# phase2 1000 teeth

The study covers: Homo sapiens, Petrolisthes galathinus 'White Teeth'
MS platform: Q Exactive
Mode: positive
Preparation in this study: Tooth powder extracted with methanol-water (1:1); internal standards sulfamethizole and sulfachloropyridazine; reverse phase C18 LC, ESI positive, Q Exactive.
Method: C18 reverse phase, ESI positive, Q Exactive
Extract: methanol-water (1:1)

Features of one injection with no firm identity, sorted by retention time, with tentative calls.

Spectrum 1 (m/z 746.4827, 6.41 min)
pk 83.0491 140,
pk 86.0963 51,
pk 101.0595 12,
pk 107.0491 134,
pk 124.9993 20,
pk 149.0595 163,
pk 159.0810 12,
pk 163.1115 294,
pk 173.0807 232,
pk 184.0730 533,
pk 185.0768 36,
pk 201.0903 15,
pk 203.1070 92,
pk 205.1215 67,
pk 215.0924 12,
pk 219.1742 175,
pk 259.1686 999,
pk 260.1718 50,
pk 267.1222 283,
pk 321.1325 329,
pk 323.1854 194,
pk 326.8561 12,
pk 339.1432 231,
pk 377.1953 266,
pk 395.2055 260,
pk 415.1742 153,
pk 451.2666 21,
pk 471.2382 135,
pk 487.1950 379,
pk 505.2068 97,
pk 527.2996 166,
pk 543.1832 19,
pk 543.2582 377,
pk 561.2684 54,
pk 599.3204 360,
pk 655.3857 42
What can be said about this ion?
Fragments with one fitting formula: 173.0807 C8H13O4+, 163.1115 C11H15O+, 107.0491 C7H7O+, 86.0963 C5H12N+, 83.0491 C5H7O+.

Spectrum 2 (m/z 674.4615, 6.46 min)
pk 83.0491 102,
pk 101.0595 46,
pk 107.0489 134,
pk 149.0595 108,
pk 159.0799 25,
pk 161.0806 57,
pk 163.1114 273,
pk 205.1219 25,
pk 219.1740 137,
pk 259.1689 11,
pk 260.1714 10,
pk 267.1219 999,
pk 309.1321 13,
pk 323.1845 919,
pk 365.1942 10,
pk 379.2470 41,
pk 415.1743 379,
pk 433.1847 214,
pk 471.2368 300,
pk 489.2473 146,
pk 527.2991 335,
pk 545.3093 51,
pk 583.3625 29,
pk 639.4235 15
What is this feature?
[M+NH4]+ of C39H60O8, probably CC(C)(C)c1cc(CCC(=O)OCC(CO)(CO)COC(=O)CCc2cc(C(C)(C)C)c(O)c(C(C)(C)C)c2)cc(C(C)(C)C)c1O. Estimated probability 0.77.
Ranked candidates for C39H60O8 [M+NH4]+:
CC(C)(C)c1cc(CCC(=O)OCC(CO)(CO)COC(=O)CCc2cc(C(C)(C)C)c(O)c(C(C)(C)C)c2)cc(C(C)(C)C)c1O (77%)
other (23%)
Fragment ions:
83.0491 = C5H7O+
101.0595 = C5H9O2+
107.0489 = C7H7O+ hydroxybenzyl
149.0595 = C9H9O2+
161.0806 = C7H13O4+
163.1114 = C11H15O+
219.1740 = C15H23O+
267.1219 = C14H19O5+
323.1845 = C18H27O5+
379.2470 = C22H35O5+
433.1847 = C23H29O8+
489.2473 = C27H37O8+
545.3093 = C31H45O8+

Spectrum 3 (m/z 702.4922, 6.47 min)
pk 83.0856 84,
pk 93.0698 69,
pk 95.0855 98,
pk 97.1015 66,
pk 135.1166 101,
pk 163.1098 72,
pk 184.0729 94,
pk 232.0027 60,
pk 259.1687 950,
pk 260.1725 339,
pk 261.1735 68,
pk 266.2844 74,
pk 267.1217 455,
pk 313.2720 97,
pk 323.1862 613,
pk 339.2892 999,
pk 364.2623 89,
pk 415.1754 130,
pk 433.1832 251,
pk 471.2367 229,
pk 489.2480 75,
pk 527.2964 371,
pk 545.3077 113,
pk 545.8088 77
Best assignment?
Best ion formula, uncertain: C41H68NO8+. This scan alone may not settle the call. Estimated probability 0.79.
Ranked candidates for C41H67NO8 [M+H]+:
CCCCCCCCCCCCN=CC12CCC(OC3CC(O)C(O)C(C)O3)CC1(O)CCC1C2CCC2(C)C(C3=CC(=O)OC3)CCC12O (19%)
other (81%)
Fragment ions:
83.0856 = C6H11+
93.0698 = C7H9+
95.0855 = C7H11+
97.1015 = C7H13+
135.1166 = C10H15+
259.1687 = C17H23O2+
266.2844 = C18H36N+
267.1217 = C14H19O5+
313.2720 = C19H37O3+
323.1862 = C21H25NO2+•
339.2892 = C21H39O3+
364.2623 = C25H34NO+
433.1832 = C23H29O8+
489.2480 = C27H37O8+
545.3077 = C31H45O8+

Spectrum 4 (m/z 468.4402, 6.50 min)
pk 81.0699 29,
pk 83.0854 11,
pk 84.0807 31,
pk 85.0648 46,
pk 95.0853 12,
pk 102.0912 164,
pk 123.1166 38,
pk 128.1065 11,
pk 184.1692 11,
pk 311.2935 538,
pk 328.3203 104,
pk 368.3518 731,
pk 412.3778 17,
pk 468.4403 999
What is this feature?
[M+H]+ of C29H57NO3; probably CCCCCCCCCCCCCCCCCC(=O)OCCN1C(C)(C)CC(O)CC1(C)C or a near isomer. Likely class: Fatty Acyls. Estimated probability 0.71.
Ranked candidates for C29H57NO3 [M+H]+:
CCCCCCCCCCCCCCCCCC(=O)OCCN1C(C)(C)CC(O)CC1(C)C (71%)
other (29%)
Fragment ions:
81.0699 = C6H9+
84.0807 = C5H10N+
85.0648 = C5H9O+
102.0912 = C5H12NO+
123.1166 = C9H15+
311.2935 = C20H39O2+
328.3203 = C20H42NO2+
368.3518 = C23H46NO2+
468.4403 = precursor

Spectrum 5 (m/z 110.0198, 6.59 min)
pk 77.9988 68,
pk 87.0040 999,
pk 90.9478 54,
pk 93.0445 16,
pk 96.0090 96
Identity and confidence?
Reads as magnesium adduct ion (MgC2H4N3O+). This scan alone may not settle the call. Estimated probability 0.90.

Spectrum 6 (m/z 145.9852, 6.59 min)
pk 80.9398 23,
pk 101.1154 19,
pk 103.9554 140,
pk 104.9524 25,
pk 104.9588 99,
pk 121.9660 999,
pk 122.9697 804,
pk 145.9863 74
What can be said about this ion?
Reads as inorganic or metal-containing ion. Estimated probability 0.80.

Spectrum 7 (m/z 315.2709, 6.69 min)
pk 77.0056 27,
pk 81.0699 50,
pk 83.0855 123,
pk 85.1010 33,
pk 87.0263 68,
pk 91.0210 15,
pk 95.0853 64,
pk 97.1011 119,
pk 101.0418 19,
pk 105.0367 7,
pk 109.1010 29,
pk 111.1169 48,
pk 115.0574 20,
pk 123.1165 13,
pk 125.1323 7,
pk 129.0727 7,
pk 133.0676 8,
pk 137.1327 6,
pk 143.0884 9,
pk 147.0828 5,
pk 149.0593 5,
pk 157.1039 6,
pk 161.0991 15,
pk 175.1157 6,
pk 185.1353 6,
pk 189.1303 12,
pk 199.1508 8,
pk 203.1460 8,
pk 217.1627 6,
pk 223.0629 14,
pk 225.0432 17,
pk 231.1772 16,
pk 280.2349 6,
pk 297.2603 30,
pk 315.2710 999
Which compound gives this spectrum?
Likely formula C19H38OS ([M+H]+, ion C19H39OS+). Estimated probability 0.77.
Fragment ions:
77.0056 = C2H5OS+
81.0699 = C6H9+
83.0855 = C6H11+
85.1010 = C6H13+
87.0263 = C4H7S+
91.0210 = C3H7OS+
95.0853 = C7H11+
97.1011 = C7H13+
101.0418 = C5H9S+
105.0367 = C4H9OS+
109.1010 = C8H13+
111.1169 = C8H15+
115.0574 = C6H11S+
123.1165 = C9H15+
125.1323 = C9H17+
129.0727 = C7H13S+
133.0676 = C6H13OS+
137.1327 = C10H17+
143.0884 = C8H15S+
147.0828 = C7H15OS+
157.1039 = C9H17S+
161.0991 = C8H17OS+
175.1157 = C9H19OS+
185.1353 = C11H21S+
189.1303 = C10H21OS+
199.1508 = C12H23S+
203.1460 = C11H23OS+
231.1772 = C13H27OS+
297.2603 = C19H37S+
315.2710 = precursor

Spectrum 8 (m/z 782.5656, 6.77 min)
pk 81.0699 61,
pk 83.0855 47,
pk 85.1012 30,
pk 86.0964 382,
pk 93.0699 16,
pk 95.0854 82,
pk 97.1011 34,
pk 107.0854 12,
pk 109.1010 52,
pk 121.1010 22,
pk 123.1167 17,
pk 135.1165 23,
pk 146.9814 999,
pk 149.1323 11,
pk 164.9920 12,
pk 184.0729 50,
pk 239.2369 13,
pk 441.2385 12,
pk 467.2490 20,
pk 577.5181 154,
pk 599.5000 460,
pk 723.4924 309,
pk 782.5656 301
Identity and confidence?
Probably PC 34:1, C42H82NO8P, as [M+Na]+. Estimated probability 0.77.
Fragment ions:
81.0699 = C6H9+
83.0855 = C6H11+
86.0964 = C5H12N+
95.0854 = C7H11+
109.1010 = C8H13+
146.9814 = C2H5NaO4P+
577.5181 = C37H69O4+
723.4924 = C39H73NaO8P+
782.5656 = precursor

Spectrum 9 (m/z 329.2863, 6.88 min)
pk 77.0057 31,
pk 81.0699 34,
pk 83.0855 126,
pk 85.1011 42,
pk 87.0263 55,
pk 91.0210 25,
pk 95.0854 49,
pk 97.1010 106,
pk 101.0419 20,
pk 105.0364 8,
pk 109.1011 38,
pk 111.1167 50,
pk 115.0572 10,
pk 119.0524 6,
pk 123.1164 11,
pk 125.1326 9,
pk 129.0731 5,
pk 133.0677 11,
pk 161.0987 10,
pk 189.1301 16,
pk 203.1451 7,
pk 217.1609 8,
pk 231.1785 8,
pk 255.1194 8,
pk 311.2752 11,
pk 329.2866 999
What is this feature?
Likely formula C20H40OS ([M+H]+, ion C20H41OS+). Estimated probability 0.75.
Fragment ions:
77.0057 = C2H5OS+
81.0699 = C6H9+
83.0855 = C6H11+
85.1011 = C6H13+
87.0263 = C4H7S+
91.0210 = C3H7OS+
95.0854 = C7H11+
97.1010 = C7H13+
101.0419 = C5H9S+
105.0364 = C4H9OS+
109.1011 = C8H13+
111.1167 = C8H15+
115.0572 = C6H11S+
119.0524 = C5H11OS+
123.1164 = C9H15+
125.1326 = C9H17+
129.0731 = C7H13S+
133.0677 = C6H13OS+
161.0987 = C8H17OS+
189.1301 = C10H21OS+
203.1451 = C11H23OS+
217.1609 = C12H25OS+
311.2752 = C20H39S+
329.2866 = precursor

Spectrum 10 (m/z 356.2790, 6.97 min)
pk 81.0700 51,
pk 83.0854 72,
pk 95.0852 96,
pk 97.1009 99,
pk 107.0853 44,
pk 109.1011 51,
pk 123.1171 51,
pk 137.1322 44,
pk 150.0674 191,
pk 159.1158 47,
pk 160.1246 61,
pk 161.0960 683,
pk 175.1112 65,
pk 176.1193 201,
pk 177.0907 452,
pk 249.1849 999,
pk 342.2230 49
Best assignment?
Best ion formula, uncertain: C20H38NO4+. Estimated probability 0.78.
Fragment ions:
81.0700 = C6H9+
83.0854 = C6H11+
95.0852 = C7H11+
97.1009 = C7H13+
107.0853 = C8H11+
109.1011 = C8H13+
123.1171 = C9H15+
137.1322 = C10H17+
150.0674 = C9H10O2+•
159.1158 = C12H15+
161.0960 = C11H13O+
175.1112 = C12H15O+
176.1193 = C12H16O+•
177.0907 = C11H13O2+

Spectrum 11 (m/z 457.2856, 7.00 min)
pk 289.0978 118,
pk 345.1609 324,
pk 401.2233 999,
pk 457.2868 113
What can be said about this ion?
Likely formula C28H41O3P ([M+H]+, ion C28H42O3P+). Estimated probability 0.71.
Ranked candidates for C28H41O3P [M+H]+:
CC(C)(C)c1cc(C(C)(C)C)c2op(O)oc3c(C(C)(C)C)cc(C(C)(C)C)cc3c2c1 (27%)
other (73%)
Fragment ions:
289.0978 = C16H18O3P+
345.1609 = C20H26O3P+
401.2233 = C24H34O3P+
457.2868 = precursor

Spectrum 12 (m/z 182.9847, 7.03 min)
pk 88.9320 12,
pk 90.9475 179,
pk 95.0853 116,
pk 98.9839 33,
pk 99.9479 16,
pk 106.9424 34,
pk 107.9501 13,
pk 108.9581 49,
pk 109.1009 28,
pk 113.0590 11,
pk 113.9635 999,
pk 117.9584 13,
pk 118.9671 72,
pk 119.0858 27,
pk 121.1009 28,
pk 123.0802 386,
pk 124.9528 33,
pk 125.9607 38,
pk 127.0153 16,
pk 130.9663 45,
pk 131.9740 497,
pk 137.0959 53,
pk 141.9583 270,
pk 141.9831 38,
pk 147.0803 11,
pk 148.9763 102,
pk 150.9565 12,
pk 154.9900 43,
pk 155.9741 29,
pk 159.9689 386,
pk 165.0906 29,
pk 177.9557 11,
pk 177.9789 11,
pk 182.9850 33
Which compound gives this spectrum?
Reads as inorganic or metal-containing ion. Estimated probability 0.80.

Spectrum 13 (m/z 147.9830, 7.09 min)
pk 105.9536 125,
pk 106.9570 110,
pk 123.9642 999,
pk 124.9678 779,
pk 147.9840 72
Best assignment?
Reads as inorganic or metal-containing ion. Estimated probability 0.80.

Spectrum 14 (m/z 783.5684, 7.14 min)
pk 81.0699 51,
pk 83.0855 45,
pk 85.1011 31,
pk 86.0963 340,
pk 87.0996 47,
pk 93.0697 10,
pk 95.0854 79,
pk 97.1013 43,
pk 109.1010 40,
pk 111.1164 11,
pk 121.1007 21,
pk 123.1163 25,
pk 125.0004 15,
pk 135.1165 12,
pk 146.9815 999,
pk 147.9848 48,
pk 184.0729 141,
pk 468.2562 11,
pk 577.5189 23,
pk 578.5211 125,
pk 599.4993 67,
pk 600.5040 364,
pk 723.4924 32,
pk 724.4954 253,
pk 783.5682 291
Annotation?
Probably PC 34:1, C42H82NO8P, as [M+Na]+. What was isolated is the M+1 isotope of that ion. Estimated probability 0.73.

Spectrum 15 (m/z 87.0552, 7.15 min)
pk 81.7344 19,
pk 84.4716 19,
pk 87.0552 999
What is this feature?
Best ion formula, uncertain: C3H7N2O+. This scan alone may not settle the call.
